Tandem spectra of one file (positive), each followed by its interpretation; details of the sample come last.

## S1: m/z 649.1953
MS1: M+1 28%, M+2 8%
[113.0211, 11][C3H6NaO3+] [185.0429, 21][C6H10NaO5+] [201.0372, 35][C6H10NaO6+] [203.0531, 13][C6H12NaO6+] [216.8515, 31] [305.0834, 11] [319.1010, 18][C11H20NaO9+] [329.0825, 20][C21H13O4+] [347.0952, 86][C12H20NaO10+] [363.0894, 40][C12H20NaO11+] [365.1056, 80][C12H22NaO11+] [407.1162, 17][C14H24NaO12+] [421.1328, 32][C15H26NaO12+] [437.1260, 11][C15H26NaO13+] [487.1419, 33][C19H28NaO13+ (C6H10O5 lost)] [493.1528, 33][C18H30NaO14+ (C7H8O4 lost)] [509.1469, 51][C18H30NaO15+ (C7H8O3 lost)] [649.1950, 1000][precursor]
ID: [M+Na]+ of C25H38O18; a weak lead is COc1cc(OC2OC(COC3OC(COC4OC(CO)C(O)C(O)C4O)C(O)C(O)C3O)C(O)C(O)C2O)ccc1O or something close to it. (p = 0.52). It comes off at 282 s. CE 40.

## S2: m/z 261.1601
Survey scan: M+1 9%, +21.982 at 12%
[55.9351, 16] [58.0658, 14] [70.0658, 14] [72.9379, 33] [84.0812, 19][C5H10N+ (C10H11NO2 lost)] [84.9601, 27] [86.0969, 107][C5H12N+ (C10H9NO2 lost)] [90.9479, 13] [96.0810, 16] [98.0968, 438][C6H12N+ (C9H9NO2 lost)] [114.0915, 91][C6H12NO+ (C9H9NO lost)] [114.1281, 20][C7H16N+ (C8H5NO2 lost)] [148.0605, 23] [192.9120, 9] [208.8844, 30] [216.1712, 71] [220.8826, 20] [261.1602, 1000][precursor]
ID: Tentative composition C15H21N2O2+. This scan alone may not settle the call. (p = 0.81). It comes off at 282 s. CE 40.

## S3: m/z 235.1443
[58.0658, 42][C3H8N+ (C10H11NO2 lost)] [72.0814, 337][C4H10N+ (C9H9NO2 lost)] [72.9380, 31] [84.9602, 35] [86.0969, 1000][C5H12N+ (C8H7NO2 lost)] [88.0761, 66][C4H10NO+ (C9H9NO lost)] [110.0716, 28] [146.0602, 74][C9H8NO+ (C4H11NO lost)] [156.8900, 31] [160.0757, 145][C10H10NO+ (C3H9NO lost)] [174.9014, 38] [176.0714, 27] [189.1037, 31] [192.9119, 52] [202.8958, 31] [217.1569, 69] [220.9062, 78] [235.1445, 803][precursor]
ID: [M+H]+ of C13H18N2O2; a weak lead is CC(O)CNCCc1c[nH]c2ccc(O)cc12 or something close to it. This scan alone may not settle the call. (p = 0.54) The spectrum may be mixed. It comes off at 283 s. CE 40.
Ranked candidates for C13H18N2O2 [M+H]+: 0.09 CC(O)CNCCc1c[nH]c2ccc(O)cc12; 0.09 CC(CO)NCCc1c[nH]c2ccc(O)cc12; 0.82 not listed

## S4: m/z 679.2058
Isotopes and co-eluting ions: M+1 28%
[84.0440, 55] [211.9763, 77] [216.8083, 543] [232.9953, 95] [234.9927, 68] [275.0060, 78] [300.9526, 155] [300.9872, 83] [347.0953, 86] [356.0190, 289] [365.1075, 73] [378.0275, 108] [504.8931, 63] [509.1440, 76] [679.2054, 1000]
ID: Ion formula C26H40NaO19+; adduct and structure open. This scan alone may not settle the call. It comes off at 283 s. CE 40.

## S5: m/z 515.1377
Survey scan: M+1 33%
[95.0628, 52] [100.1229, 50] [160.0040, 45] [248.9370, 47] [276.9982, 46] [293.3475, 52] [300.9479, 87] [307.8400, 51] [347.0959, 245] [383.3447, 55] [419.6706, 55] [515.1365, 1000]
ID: Tentative composition C20H28NaO14+. It comes off at 283 s. CE 40.

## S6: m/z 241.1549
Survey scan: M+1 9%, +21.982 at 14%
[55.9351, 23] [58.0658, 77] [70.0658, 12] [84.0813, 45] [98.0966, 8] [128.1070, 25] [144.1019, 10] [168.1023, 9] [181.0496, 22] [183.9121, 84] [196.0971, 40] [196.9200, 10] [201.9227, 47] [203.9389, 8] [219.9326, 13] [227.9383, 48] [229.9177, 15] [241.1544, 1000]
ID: Tentative composition C12H21N2O3+. It comes off at 283 s. CE 40.

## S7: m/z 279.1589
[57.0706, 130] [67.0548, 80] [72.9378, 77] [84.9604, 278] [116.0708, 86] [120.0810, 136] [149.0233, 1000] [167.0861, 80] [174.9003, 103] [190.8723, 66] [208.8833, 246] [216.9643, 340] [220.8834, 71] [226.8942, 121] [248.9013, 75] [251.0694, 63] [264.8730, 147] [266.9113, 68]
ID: Low-mass fragments fit 120.0810 C8H10N+, 116.0708 C5H10NO2+, 67.0548 C5H7+, 57.0706 C4H9+. No formula scored well. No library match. The spectrum may be mixed. It comes off at 283 s. CE 40.

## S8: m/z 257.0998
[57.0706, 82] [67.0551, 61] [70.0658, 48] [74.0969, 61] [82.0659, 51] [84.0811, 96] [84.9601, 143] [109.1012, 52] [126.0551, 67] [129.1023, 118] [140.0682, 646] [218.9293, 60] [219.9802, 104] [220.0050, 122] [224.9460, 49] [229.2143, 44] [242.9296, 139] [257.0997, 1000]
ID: Low-mass fragments fit 126.0551 C6H8NO2+, 84.0811 C5H10N+, 82.0659 C5H8N+, 74.0969 C4H12N+, 70.0658 C4H8N+, 67.0551 C5H7+, 57.0706 C4H9+. No formula scored well. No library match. The spectrum may be mixed. It comes off at 283 s. CE 40.

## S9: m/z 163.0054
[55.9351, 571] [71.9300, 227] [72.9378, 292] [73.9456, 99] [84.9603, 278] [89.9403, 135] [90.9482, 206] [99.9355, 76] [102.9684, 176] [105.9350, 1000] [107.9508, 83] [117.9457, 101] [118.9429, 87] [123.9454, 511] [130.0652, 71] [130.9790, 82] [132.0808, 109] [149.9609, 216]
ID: Likely inorganic or metal-containing ion. (p = 0.80) The spectrum may be mixed. It comes off at 284 s. CE 40.

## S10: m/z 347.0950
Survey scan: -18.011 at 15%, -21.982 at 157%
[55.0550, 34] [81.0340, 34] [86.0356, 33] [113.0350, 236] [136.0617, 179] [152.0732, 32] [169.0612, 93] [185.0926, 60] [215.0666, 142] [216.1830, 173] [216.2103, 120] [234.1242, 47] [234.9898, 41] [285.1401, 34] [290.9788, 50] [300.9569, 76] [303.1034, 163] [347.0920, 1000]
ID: Low-mass fragments fit 169.0612 C7H9N2O3+, 113.0350 C4H5N2O2+, 81.0340 C5H5O+, 55.0550 C4H7+. No formula scored well. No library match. It comes off at 284 s. CE 40.

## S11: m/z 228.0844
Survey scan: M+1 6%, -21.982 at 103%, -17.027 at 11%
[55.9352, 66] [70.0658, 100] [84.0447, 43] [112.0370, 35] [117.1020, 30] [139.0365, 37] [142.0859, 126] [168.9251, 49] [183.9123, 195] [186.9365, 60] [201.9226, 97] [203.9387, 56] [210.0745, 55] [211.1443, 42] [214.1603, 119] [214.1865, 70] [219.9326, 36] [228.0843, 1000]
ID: Neutral losses: H2O to 210.0745. Low-mass fragments fit 84.0447 C4H6NO+, 70.0658 C4H8N+. Often a marker: 84.0447 (glutamate or glutamine fragment), 70.0658 (proline immonium); isomers are possible. No formula scored well. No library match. It comes off at 284 s. CE 40.

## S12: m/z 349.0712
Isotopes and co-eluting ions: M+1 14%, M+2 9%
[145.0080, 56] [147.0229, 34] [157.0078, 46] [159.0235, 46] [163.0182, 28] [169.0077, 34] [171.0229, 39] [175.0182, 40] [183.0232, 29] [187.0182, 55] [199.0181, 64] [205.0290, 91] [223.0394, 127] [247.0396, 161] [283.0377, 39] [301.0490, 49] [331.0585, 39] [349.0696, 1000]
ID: Neutral losses: C6H10O5 to 187.0182, C6H12O6 to 169.0077. No formula scored well. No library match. It comes off at 284 s. CE 40.

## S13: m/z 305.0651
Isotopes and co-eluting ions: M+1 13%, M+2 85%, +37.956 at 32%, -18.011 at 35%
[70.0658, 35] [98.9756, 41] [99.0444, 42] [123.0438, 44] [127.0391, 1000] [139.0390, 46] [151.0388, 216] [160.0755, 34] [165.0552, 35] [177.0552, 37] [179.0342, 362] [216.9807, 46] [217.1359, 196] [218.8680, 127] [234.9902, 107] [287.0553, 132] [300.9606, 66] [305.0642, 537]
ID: Neutral losses: H2O to 287.0553. Tentative formulas, best first: C15H13O7+, score 0.93. Assuming C15H13O7+: fragments: 287.0553 C15H11O6+, 179.0342 C9H7O4+, 151.0388 C8H7O3+, 139.0390 C7H7O3+, 127.0391 C6H7O3+, 123.0438 C7H7O2+, 99.0444 C5H7O2+. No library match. It comes off at 284 s. CE 40.

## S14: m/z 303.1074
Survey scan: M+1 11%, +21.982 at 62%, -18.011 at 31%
[85.0291, 159][C4H5O2+] [103.0395, 349][C4H7O3+] [110.0717, 385] [133.0286, 277][C8H5O2+ (C5H14O6 lost)] [137.0599, 187][C8H9O2+ (C5H10O6 lost)] [147.0439, 282][C9H7O2+ (C4H12O6 lost)] [153.0550, 213][C8H9O3+ (C5H10O5 lost)] [161.0606, 150][C10H9O2+ (C3H10O6 lost)] [165.0554, 216][C9H9O3+ (C4H10O5 lost)] [177.0550, 1000][C10H9O3+ (C3H10O5 lost)] [189.0555, 164][C11H9O3+ (C2H10O5 lost)] [192.0426, 177][C10H8O4+•] [207.0655, 609][C11H11O4+ (C2H8O4 lost)] [215.8215, 518] [231.0659, 139][C13H11O4+ (H8O4 lost)] [267.0871, 202][C13H15O6+ (2 H2O lost)] [300.9769, 135] [303.1048, 371][precursor]
ID: C13H19O8+; most likely C13H18O8 as [M+H]+. No structure assigned. (p = 0.80). It comes off at 286 s. CE 40.

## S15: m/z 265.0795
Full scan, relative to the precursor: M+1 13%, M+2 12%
[69.0342, 15] [69.0704, 11] [81.0454, 9] [84.9598, 13] [93.0701, 9] [95.0860, 11] [98.9757, 15] [103.0394, 11] [116.9861, 12] [122.0715, 110] [135.0807, 12] [139.0362, 33] [144.0481, 27] [149.0323, 408][C5H6N2NaO2+ (C5H8O3 lost)] [208.8840, 12] [247.1342, 13] [247.1798, 12] [265.0798, 1000][precursor]
ID: [M+Na]+ of C10H14N2O5, probably Thymidine, Cc1cn(C2CC(O)C(CO)O2)c(=O)[nH]c1=O. (p = 0.73). It comes off at 286 s. CE 40.
Ranked candidates for C10H14N2O5 [M+Na]+: 0.73 Thymidine, Cc1cn(C2CC(O)C(CO)O2)c(=O)[nH]c1=O; 0.27 not listed

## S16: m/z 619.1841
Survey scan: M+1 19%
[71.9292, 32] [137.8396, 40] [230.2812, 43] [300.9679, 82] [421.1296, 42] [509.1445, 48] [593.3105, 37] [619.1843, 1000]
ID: Tentative composition C24H36NaO17+. This scan alone may not settle the call. It comes off at 287 s. CE 40.

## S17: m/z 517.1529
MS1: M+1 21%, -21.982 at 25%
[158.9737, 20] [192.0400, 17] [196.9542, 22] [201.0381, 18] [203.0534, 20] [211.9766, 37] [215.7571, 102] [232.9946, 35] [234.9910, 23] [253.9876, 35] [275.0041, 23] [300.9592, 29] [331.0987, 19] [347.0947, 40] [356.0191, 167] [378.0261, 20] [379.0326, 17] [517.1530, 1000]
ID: Ion formula C20H30NaO14+; adduct and structure open. It comes off at 287 s. CE 40.

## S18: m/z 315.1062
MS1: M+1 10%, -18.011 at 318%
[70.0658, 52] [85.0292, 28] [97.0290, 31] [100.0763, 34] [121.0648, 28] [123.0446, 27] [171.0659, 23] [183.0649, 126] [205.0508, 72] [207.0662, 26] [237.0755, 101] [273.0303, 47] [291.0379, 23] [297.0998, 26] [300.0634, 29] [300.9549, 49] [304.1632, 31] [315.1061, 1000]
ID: Neutral losses: C5H8O4 to 183.0649. Low-mass fragments fit 123.0446 C7H7O2+, 100.0763 C5H10NO+, 97.0290 C5H5O2+, 85.0292 C4H5O2+, 70.0658 C4H8N+. Often a marker: 70.0658 (proline immonium); isomers are possible. No formula scored well. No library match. It comes off at 287 s. CE 40.

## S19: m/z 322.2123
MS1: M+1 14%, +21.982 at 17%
[70.0658, 95][C4H8N+] [72.0815, 310][C4H10N+] [84.0812, 82][C5H10N+] [117.0334, 99][C8H5O+] [123.0550, 228][C6H7N2O+ (C11H21NO2 lost)] [130.0502, 78][C5H8NO3+ (C12H20N2 lost)] [145.0287, 608][C9H5O2+ (C8H23N3O lost)] [160.0763, 94][C10H10NO+ (C7H18N2O2 lost)] [177.0549, 1000][C10H9O3+ (C7H19N3 lost)] [180.0781, 86][C8H10N3O2+ (C9H18O lost)] [208.8844, 83] [218.8688, 419] [234.1125, 319][C13H16NO3+ (C4H12N2 lost)] [258.8640, 80] [276.8741, 89] [305.1872, 218][C17H25N2O3+ (NH3 lost)] [308.9001, 284] [322.2136, 885][precursor]
ID: C17H28N3O3+; most likely C17H27N3O3 as [M+H]+. No structure assigned. This scan alone may not settle the call. (p = 0.92). It comes off at 288 s. CE 40.
Ranked candidates for C17H27N3O3 [M+H]+: 0.16 COc1cc(C=CC(=O)NCCCNCCCCN)ccc1O (in silico); 0.14 COc1cc(C=CC(=O)NCCCCNCCCN)ccc1O; 0.70 not listed

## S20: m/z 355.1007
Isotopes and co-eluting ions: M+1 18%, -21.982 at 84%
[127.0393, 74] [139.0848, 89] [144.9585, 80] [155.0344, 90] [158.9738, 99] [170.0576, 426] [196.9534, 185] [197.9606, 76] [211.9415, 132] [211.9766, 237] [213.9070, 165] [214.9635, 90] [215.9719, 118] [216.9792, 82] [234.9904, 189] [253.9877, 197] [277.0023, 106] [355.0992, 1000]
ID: Ion formula C14H20NaO9+; adduct and structure open. This scan alone may not settle the call. It comes off at 288 s. CE 40.

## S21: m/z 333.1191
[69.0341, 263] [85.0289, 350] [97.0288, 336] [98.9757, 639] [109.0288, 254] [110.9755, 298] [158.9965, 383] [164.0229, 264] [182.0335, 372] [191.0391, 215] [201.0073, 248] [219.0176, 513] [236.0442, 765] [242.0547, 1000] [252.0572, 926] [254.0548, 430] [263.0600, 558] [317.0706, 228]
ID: Low-mass fragments fit 109.0288 C6H5O2+, 97.0288 C5H5O2+, 85.0289 C4H5O2+, 69.0341 C4H5O+. No formula scored well. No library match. The spectrum may be mixed. It comes off at 289 s. CE 40.

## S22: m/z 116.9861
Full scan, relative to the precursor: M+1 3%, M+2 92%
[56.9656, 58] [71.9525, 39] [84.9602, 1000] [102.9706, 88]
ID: Likely inorganic or metal-containing ion. (p = 0.80). It comes off at 289 s. CE 40.

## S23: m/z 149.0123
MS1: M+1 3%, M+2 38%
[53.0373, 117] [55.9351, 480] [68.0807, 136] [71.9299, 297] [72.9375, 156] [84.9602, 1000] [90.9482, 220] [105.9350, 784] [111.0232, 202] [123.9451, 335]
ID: Likely inorganic or metal-containing ion. (p = 0.80). It comes off at 290 s. CE 40.

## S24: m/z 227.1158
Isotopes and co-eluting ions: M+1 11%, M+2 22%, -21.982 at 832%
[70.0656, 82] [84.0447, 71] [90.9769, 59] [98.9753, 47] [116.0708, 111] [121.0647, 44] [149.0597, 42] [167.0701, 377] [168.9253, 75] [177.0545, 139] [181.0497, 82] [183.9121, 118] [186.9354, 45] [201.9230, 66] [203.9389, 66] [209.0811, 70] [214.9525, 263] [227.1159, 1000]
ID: Likely inorganic or metal-containing ion. This scan alone may not settle the call. (p = 0.78). It comes off at 290 s. CE 40.

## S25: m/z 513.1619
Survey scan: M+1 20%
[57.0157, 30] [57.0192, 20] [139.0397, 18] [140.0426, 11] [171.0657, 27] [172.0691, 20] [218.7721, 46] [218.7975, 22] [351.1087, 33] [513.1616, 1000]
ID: Neutral losses: C6H10O5 to 351.1087. Low-mass fragments fit 139.0397 C7H7O3+. No formula scored well. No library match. It comes off at 290 s. CE 40.

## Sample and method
Organism: Triticum aestivum
Mass spectrometer: Thermo Q Exactive HF-X Orbitrap
Material: grain
Strain: Zhengmai 7698
Extract: 80% methanol
Method: positive polarity, C18
Sample: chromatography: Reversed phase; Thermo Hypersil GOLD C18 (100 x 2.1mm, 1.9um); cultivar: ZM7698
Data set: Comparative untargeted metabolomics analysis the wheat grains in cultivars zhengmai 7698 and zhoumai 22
